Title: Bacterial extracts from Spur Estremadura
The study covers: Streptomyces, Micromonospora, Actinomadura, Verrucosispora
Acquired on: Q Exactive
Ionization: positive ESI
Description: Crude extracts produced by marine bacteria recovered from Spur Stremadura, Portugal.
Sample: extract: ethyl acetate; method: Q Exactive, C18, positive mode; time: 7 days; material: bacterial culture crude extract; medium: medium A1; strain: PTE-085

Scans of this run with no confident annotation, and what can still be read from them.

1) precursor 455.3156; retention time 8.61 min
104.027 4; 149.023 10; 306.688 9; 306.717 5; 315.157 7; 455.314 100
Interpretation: Best ion formula, uncertain: C27H44NaO4+. This ion alone may not settle the call.

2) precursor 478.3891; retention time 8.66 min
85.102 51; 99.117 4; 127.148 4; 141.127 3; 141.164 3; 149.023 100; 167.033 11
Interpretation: Likely formula C29H48O4 ([M+NH4]+, ion C29H52NO4+).
Peak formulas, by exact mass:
85.102 = C6H13+
127.148 = C9H19+
149.023 = C8H5O3+
167.033 = C8H7O4+

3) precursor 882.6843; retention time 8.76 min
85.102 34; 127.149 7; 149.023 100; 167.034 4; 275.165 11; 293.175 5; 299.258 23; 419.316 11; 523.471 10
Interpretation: Likely formula C27H44O4 ([2M+NH4]+, ion C54H92NO8+). This ion alone may not settle the call.
Peak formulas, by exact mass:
85.102 = C6H13+
127.149 = C9H19+
149.023 = C8H5O3+
167.034 = C8H7O4+
275.165 = C17H23O3+
293.175 = C17H25O4+
299.258 = C18H35O3+
419.316 = C26H43O4+
523.471 = C33H63O4+

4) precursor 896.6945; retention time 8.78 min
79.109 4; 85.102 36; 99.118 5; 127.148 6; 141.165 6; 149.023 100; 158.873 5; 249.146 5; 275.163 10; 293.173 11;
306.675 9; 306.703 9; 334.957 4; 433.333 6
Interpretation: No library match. No formula scored well. Small ions: 141.165 C10H21+, 127.148 C9H19+, 85.102 C6H13+.

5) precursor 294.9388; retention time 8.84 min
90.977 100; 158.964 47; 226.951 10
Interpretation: Likely inorganic or metal-containing ion.

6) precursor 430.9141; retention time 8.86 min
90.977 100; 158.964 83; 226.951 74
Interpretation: Likely inorganic or metal-containing ion.

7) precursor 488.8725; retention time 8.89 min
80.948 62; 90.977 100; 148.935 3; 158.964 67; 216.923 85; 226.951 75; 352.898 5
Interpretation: Likely inorganic or metal-containing ion.

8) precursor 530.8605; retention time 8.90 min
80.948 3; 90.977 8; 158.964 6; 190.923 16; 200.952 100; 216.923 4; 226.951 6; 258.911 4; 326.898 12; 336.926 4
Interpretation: Likely inorganic or metal-containing ion.
